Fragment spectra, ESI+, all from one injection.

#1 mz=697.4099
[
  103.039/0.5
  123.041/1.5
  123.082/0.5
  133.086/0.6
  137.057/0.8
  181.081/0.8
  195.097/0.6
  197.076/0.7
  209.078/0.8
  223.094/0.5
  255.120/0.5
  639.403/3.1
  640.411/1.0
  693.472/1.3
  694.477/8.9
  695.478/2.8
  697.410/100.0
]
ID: Composition C35H62NaO12+; not identified further. Another ion of the same compound would help confirm this. Elutes at 7.5 min.

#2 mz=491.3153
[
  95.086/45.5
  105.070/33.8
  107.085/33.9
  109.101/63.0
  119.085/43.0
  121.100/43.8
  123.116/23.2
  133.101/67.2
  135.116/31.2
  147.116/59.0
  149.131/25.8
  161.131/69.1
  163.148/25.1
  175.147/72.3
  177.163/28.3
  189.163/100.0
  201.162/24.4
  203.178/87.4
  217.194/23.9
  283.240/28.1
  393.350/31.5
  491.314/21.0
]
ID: Ranked ion formulas (unconfirmed): C24H47N2O6S+ (100% of fragment height). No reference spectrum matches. Elutes at 6.7 min.

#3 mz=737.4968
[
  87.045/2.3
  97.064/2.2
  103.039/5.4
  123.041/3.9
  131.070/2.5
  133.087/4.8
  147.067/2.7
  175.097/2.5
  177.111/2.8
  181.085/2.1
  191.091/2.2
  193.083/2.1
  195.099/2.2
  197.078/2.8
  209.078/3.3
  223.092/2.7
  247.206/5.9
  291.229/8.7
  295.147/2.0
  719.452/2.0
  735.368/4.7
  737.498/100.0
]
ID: By mass alone: 103.039 C4H7O3+, 87.045 C4H7O2+. No confident formula. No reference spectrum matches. Elutes at 7.5 min.

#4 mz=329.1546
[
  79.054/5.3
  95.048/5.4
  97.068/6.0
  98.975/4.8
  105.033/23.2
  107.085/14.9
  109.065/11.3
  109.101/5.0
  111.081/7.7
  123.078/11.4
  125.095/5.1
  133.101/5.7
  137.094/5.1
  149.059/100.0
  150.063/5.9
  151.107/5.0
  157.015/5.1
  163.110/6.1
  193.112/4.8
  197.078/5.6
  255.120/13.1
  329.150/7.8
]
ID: Ranked ion formulas (unconfirmed): C15H25N2O4S+ (92% of fragment height). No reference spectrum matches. Elutes at 6.6 min.

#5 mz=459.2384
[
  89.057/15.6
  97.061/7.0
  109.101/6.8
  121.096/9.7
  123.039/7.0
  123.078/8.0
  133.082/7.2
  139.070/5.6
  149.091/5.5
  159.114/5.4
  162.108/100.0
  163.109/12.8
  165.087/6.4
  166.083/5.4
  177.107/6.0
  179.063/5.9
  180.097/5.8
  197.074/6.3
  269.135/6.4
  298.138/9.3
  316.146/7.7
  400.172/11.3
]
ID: By mass alone: 149.091 C5H13N2O3+, 121.096 C4H13N2O2+. No confident formula. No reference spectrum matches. Elutes at 5.7 min.

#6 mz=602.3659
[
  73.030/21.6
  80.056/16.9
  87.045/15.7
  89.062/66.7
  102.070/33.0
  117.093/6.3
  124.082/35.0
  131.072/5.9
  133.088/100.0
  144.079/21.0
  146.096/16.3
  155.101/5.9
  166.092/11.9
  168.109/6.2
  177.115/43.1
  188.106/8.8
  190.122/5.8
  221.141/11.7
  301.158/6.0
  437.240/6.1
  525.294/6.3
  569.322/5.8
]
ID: By mass alone: 89.062 C4H9O2+, 87.045 C4H7O2+, 73.030 C3H5O2+. Commonly read as 89.062 (polyethylene glycol unit), though other structures fit. No confident formula. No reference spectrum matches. Elutes at 5.7 min.

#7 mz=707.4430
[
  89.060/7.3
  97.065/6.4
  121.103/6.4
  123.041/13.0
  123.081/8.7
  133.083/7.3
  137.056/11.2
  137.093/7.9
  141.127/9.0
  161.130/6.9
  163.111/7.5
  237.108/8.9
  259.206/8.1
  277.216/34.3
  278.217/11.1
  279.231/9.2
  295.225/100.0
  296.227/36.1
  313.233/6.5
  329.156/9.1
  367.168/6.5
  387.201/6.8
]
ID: By mass alone: 121.103 C9H13+, 89.060 C4H9O2+. No confident formula. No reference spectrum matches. Elutes at 6.8 min.

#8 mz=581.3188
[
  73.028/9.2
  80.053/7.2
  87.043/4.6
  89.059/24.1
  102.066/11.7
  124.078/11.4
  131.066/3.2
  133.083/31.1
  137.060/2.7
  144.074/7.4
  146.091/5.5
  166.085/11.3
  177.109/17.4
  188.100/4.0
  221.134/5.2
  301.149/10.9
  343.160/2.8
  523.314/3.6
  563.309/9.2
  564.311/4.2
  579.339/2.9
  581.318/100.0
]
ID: Precursor loses H2O to 563.309. By mass alone: 89.059 C4H9O2+, 87.043 C4H7O2+, 73.028 C3H5O2+. Commonly read as 89.059 (polyethylene glycol unit), though other structures fit. No confident formula. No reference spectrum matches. Elutes at 5.9 min.

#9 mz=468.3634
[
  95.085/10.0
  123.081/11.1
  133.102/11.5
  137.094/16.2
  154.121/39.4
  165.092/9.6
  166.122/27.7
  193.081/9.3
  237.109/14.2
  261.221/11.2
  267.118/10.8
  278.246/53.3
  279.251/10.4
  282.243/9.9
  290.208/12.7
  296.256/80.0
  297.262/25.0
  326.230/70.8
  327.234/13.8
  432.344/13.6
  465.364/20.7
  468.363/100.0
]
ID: Precursor loses 2 H2O to 432.344. No confident formula. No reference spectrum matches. Elutes at 6.2 min.

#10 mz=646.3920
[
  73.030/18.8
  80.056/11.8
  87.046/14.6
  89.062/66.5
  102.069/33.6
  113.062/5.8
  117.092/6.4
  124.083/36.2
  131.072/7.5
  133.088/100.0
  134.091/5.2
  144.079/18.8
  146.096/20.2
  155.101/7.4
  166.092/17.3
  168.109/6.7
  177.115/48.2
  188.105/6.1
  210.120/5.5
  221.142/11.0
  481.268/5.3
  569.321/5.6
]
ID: By mass alone: 113.062 C6H9O2+, 89.062 C4H9O2+, 87.046 C4H7O2+, 73.030 C3H5O2+. Commonly read as 89.062 (polyethylene glycol unit), though other structures fit. No confident formula. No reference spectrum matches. Elutes at 5.7 min.

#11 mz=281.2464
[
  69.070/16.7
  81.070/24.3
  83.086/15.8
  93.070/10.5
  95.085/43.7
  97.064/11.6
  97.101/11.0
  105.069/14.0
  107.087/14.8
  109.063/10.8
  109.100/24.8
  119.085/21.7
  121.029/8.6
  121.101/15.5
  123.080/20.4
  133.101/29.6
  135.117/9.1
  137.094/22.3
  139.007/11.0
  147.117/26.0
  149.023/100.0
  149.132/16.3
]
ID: C18H33O2+; most likely C18H32O2 as [M+H]+. No structure assigned. Likely class: Fatty Acyls. Confidence 0.70. Elutes at 7.3 min.
Assigned peaks: 149.132: C11H17+ | 147.117: C11H15+ | 135.117: C10H15+ | 133.101: C10H13+ | 123.080: C8H11O+ | 121.101: C9H13+ | 119.085: C9H11+ | 109.100: C8H13+ | 107.087: C8H11+ | 105.069: C8H9+ | 97.101: C7H13+ | 97.064: C6H9O+ | 95.085: C7H11+ | 93.070: C7H9+ | 83.086: C6H11+ | 81.070: C6H9+ | 69.070: C5H9+

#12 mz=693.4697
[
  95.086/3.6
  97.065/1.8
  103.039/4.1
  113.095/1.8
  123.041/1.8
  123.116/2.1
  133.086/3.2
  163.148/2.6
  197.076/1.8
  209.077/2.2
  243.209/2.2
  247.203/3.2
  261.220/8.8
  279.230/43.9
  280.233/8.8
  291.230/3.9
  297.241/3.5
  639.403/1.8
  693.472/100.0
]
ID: Ion formula probably C35H66NO12+. What was isolated is the M+1 isotope of that ion. Confidence 0.72. Elutes at 7.5 min.

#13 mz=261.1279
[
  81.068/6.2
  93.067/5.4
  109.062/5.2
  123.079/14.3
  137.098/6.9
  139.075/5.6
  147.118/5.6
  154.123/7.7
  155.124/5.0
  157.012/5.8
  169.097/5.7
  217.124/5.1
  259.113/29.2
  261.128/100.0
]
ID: By mass alone: 137.098 C9H13O+. Ranked ion formulas (unconfirmed): C11H21N2O3S+ (63% of fragment height). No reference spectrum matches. Elutes at 6.0 min.

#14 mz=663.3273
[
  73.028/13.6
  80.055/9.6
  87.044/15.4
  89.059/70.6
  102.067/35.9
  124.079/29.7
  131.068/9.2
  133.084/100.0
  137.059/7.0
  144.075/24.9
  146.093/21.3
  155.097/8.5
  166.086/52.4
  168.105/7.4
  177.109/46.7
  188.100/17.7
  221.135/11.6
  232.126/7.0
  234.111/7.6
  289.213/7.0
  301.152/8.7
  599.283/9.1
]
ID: By mass alone: 89.059 C4H9O2+, 87.044 C4H7O2+, 73.028 C3H5O2+. Commonly read as 89.059 (polyethylene glycol unit), though other structures fit. No confident formula. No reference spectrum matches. Elutes at 6.0 min.

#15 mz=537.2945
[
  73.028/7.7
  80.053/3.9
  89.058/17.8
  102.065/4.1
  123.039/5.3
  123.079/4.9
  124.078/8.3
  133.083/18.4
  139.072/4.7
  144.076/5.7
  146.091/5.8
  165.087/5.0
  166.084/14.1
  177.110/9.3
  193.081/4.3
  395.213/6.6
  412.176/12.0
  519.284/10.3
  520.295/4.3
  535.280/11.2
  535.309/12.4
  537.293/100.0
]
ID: Precursor loses H2O to 519.284. By mass alone: 124.078 C7H10NO+, 102.065 C3H8N3O+, 89.058 C4H9O2+, 73.028 C3H5O2+. Commonly read as 89.058 (polyethylene glycol unit), though other structures fit. Ranked ion formulas (unconfirmed): C26H41N4O8+ (90% of fragment height). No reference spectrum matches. Elutes at 6.0 min.

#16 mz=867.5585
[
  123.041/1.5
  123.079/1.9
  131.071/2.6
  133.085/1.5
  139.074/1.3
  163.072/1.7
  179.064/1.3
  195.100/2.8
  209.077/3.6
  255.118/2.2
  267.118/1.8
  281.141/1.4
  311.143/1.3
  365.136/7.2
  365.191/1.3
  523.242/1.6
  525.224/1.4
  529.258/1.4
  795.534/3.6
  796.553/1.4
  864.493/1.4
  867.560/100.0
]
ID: Ion formula probably C49H80NaO11+. Another ion of the same compound would help confirm this. Confidence 0.50. Elutes at 7.2 min.
Assigned peaks: 867.560: C49H80NaO11+ precursor | 529.258: C24H42NaO11+ | 281.141: C15H21O5+ | 209.077: C9H14NaO4+ | 195.100: C9H16NaO3+ | 163.072: C8H12NaO2+ | 131.071: C6H11O3+ | 123.041: C5H8NaO2+

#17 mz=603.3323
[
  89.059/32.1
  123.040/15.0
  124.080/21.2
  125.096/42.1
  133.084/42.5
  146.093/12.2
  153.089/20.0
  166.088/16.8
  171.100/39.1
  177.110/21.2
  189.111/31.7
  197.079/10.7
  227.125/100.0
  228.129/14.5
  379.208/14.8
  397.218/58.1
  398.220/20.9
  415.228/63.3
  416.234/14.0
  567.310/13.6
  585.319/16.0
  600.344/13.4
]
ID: Precursor loses H2O to 585.319, 2 H2O to 567.310. By mass alone: 89.059 C4H9O2+. Commonly read as 89.059 (polyethylene glycol unit), though other structures fit. No confident formula. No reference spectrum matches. Elutes at 6.3 min.

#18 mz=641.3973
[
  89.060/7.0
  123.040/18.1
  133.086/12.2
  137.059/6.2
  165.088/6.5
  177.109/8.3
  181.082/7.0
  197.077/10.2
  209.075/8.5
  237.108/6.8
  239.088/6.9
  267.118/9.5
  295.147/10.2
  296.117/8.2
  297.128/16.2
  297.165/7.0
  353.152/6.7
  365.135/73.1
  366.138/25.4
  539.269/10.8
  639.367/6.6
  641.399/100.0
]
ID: By mass alone: 89.060 C4H9O2+. No confident formula. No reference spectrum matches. Elutes at 7.2 min.

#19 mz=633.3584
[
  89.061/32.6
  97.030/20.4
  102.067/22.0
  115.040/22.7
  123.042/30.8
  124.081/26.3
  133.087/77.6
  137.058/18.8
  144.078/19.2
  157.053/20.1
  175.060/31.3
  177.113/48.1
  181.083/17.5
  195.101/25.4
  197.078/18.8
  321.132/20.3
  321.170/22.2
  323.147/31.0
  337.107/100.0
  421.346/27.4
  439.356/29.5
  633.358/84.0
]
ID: By mass alone: 89.061 C4H9O2+. Commonly read as 89.061 (polyethylene glycol unit), though other structures fit. No confident formula. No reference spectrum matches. Elutes at 6.5 min.

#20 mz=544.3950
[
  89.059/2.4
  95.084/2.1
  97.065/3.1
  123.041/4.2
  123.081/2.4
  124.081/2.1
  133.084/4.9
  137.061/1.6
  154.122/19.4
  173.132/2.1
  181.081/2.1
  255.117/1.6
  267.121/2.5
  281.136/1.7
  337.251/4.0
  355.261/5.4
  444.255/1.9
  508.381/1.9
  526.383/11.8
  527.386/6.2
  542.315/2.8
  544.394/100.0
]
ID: Precursor loses H2O to 526.383. By mass alone: 89.059 C4H9O2+. No confident formula. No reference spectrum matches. Elutes at 6.2 min.

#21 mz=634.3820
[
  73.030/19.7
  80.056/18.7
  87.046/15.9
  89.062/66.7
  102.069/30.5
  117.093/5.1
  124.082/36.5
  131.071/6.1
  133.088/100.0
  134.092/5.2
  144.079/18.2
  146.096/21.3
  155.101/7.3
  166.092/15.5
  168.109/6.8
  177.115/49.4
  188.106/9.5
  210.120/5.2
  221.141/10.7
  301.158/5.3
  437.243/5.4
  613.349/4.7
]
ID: By mass alone: 117.093 C6H13O2+, 89.062 C4H9O2+, 87.046 C4H7O2+, 73.030 C3H5O2+. Commonly read as 89.062 (polyethylene glycol unit), though other structures fit. No confident formula. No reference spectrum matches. Elutes at 5.7 min.

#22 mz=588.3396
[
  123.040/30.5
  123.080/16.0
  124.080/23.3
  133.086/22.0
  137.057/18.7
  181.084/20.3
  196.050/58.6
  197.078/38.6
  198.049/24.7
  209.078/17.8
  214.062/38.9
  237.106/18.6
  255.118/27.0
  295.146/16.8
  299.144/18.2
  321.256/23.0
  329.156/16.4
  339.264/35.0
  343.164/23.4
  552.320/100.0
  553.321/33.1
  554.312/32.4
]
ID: Precursor loses 2 H2O to 552.320. No confident formula. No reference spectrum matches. Elutes at 6.8 min.

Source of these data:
Organism: Homo sapiens
Instrument: maXis
Method: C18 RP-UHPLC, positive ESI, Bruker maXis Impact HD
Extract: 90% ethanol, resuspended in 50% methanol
Material: feces (swab extract)
Project: feeding study
